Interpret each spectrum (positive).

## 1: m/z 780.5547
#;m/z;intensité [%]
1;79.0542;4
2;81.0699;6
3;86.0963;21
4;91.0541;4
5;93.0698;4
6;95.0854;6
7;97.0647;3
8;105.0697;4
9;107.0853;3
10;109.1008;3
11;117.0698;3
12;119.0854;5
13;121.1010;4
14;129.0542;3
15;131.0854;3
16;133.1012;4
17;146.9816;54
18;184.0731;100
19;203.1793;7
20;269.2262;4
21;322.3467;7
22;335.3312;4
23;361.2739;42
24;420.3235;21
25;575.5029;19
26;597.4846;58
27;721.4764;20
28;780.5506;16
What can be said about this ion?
Main product ions: 721.4764 C41H70O8P+, 575.5029 C37H67O4+, 361.2739 C23H37O3+, 322.3467 C22H44N+, 184.0731 C5H15NO4P+, 86.0963 C5H12N+. Probably PC 36:5, C44H78NO8P, as [M+H]+. Estimated probability 0.75. RT 30.3 min.

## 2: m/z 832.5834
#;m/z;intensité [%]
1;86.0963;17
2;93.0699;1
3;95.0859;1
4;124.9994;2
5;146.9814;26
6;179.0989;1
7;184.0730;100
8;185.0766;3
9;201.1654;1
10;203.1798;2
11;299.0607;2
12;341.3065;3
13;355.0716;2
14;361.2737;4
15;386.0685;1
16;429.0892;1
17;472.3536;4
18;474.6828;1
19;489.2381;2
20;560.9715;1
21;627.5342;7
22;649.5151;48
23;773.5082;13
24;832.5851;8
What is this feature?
Precursor loses C3H9N to 773.5082. Fragment formulas: 773.5082 C43H75NaO8P+, 627.5342 C41H71O4+, 146.9814 C2H5NaO4P+, 86.0963 C5H12N+. Ion formula probably C46H84NNaO8P+. Likely class: Glycerophospholipids. Estimated probability 0.61. RT 30.3 min.

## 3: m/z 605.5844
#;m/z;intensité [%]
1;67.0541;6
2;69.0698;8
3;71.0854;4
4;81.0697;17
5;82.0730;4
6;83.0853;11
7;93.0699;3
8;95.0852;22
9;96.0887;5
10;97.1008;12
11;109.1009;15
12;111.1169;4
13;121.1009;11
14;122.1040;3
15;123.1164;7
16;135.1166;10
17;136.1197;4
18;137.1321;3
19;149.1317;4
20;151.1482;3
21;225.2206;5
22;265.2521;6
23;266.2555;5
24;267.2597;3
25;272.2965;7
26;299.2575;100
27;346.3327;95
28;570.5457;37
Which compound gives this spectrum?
Precursor loses H2O + NH3 to 570.5457. By mass alone: 109.1009 C8H13+, 95.0852 C7H11+, 81.0697 C6H9+. RT 30.4 min.

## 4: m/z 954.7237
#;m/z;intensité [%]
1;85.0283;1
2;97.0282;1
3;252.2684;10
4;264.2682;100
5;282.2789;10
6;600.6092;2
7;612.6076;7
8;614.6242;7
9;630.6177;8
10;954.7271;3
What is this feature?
Tentatively the lipid Hex2Cer 42:2;O2 (C54H101NO13, [M+H-H2O]+). Estimated probability 0.60. RT 30.4 min.

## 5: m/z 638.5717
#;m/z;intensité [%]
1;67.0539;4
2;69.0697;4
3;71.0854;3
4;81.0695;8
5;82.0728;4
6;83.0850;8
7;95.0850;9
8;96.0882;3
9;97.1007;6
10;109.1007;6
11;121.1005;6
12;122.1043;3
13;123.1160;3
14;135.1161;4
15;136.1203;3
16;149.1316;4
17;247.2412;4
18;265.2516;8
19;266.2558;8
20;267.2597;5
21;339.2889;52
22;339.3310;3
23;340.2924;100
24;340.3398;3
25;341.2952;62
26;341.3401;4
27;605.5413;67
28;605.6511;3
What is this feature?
Main product ions: 339.2889 C21H39O3+, 265.2516 C18H33O+, 121.1005 C9H13+, 95.0850 C7H11+, 83.0850 C6H11+, 81.0695 C6H9+. Ion formula C39H76NO5+; adduct and structure open. RT 30.4 min.

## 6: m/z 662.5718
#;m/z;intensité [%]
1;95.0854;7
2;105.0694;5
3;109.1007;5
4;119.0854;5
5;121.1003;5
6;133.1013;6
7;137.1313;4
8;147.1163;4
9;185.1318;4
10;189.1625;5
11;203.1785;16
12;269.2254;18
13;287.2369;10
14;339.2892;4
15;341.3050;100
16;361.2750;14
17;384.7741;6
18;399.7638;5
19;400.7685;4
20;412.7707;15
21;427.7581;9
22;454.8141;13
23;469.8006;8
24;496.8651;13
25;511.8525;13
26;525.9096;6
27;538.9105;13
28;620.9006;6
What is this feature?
Fragment formulas: 341.3050 C21H41O3+, 269.2254 C20H29+. Ion formula probably C41H76NO5+. RT 30.4 min.

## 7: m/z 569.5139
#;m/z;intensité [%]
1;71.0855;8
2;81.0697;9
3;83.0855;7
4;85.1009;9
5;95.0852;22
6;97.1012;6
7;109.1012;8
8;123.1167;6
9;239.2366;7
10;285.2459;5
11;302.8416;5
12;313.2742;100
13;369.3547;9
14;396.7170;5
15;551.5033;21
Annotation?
Precursor loses H2O to 551.5033. Ion formula C35H69O5+; adduct and structure open. RT 30.4 min.

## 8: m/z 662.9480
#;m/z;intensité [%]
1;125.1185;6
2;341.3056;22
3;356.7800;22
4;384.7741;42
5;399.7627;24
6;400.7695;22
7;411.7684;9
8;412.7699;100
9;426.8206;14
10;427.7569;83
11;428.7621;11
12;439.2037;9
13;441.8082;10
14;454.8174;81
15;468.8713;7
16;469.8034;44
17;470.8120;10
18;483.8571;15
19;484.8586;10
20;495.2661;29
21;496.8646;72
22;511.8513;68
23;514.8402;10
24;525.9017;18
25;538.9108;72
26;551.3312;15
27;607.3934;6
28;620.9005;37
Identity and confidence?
Reads as inorganic or metal-containing ion. Estimated probability 0.80. RT 30.4 min.

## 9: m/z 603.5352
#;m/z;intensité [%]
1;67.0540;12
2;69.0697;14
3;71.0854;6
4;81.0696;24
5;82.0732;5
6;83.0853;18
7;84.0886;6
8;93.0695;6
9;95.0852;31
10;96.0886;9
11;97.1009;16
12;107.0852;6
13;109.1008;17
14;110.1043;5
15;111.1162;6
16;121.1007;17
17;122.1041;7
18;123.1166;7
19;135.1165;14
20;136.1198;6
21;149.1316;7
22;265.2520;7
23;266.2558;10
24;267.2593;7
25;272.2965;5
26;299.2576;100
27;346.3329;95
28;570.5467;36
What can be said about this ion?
Peaks explained: 299.2576 C18H35O3+, 95.0852 C7H11+, 83.0853 C6H11+, 81.0696 C6H9+. Ion C39H71O4+, likely [M+H-H2O]+ of C39H72O5; structure open. Estimated probability 0.82. RT 30.4 min.

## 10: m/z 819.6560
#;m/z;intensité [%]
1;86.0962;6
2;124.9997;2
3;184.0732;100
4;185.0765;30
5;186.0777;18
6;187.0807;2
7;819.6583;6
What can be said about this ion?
Ion C45H92N2O8P+, likely [M+NH4]+ of C45H88NO8P; structure open. Estimated probability 0.74. RT 30.4 min.

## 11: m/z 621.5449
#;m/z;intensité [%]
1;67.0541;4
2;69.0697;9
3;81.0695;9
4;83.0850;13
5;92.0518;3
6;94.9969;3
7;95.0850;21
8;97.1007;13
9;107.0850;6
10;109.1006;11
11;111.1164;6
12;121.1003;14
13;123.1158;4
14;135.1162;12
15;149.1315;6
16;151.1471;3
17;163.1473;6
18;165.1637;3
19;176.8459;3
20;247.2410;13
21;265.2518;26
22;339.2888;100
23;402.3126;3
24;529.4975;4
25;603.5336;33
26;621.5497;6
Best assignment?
Precursor loses H2O to 603.5336. Ion formula probably C39H73O5+. RT 30.4 min.

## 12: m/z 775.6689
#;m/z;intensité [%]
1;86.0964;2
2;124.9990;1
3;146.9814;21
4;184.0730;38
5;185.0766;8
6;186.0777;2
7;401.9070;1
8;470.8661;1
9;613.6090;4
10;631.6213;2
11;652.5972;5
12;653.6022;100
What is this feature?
Ion formula probably C44H92N2O6P+. RT 30.5 min.

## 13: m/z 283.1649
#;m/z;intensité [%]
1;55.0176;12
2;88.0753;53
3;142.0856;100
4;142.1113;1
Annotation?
Ion formula probably C14H23N2O4+. Estimated probability 0.74. RT 30.6 min.

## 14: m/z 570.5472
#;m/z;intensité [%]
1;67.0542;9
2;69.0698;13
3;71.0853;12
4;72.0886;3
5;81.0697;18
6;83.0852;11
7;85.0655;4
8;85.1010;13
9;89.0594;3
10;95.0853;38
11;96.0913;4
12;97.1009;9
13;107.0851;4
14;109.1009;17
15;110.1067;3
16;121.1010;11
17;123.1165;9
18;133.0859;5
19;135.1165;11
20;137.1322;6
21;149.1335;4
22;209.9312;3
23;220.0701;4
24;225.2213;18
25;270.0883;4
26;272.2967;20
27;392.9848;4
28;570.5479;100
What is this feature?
By mass alone: 109.1009 C8H13+, 95.0853 C7H11+, 81.0697 C6H9+. RT 30.7 min.

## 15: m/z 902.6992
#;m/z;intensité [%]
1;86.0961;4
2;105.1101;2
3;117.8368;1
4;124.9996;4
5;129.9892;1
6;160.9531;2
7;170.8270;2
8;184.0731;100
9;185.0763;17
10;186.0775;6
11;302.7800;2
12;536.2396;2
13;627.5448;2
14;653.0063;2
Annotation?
Main product ions: 184.0731 C5H15NO4P+, 124.9996 C2H6O4P+, 86.0961 C5H12N+. Ion C54H97NO7P+, likely [M+H]+ of C54H96NO7P; structure open. Estimated probability 0.82. RT 30.7 min.

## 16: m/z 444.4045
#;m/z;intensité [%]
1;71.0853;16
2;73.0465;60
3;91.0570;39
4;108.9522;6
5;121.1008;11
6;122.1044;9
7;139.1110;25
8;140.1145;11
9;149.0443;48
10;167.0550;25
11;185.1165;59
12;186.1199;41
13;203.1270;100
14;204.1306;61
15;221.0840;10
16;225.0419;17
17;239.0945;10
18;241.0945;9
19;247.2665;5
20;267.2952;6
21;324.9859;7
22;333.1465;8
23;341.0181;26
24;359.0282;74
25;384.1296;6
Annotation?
Fragment formulas: 203.1270 C10H19O4+, 185.1165 C10H17O3+, 139.1110 C9H15O+, 71.0853 C5H11+. Ion C26H54NO4+, likely [M+NH4]+ of C26H50O4; structure open. Some main peaks are unassigned, so the spectrum may be mixed. RT 30.7 min.

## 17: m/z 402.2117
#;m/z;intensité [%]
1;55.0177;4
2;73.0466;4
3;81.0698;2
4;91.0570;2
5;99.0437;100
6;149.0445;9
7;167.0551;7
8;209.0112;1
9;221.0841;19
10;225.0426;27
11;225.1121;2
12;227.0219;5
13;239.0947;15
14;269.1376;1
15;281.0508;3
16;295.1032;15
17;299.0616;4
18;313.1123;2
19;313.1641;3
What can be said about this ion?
Reads as siloxane background ion. Estimated probability 0.95. RT 30.7 min.

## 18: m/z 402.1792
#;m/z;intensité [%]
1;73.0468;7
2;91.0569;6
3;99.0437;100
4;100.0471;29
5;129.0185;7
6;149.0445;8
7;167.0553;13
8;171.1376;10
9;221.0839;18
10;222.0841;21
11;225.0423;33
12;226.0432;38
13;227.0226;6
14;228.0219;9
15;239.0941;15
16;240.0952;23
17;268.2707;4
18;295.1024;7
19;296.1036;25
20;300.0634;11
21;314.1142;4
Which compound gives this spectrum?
By mass alone: 171.1376 C10H19O2+, 129.0185 C5H5O4+, 99.0437 C5H7O2+. RT 30.7 min.

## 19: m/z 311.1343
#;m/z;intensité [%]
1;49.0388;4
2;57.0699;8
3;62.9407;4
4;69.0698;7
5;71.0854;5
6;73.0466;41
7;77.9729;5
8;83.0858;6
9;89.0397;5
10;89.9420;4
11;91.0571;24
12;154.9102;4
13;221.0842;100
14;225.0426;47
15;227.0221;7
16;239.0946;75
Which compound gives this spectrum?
Reads as siloxane background ion. Estimated probability 0.95. RT 30.8 min.

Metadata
Organism or sample type: Homo sapiens
Instrument: Orbitrap Eclipse
Study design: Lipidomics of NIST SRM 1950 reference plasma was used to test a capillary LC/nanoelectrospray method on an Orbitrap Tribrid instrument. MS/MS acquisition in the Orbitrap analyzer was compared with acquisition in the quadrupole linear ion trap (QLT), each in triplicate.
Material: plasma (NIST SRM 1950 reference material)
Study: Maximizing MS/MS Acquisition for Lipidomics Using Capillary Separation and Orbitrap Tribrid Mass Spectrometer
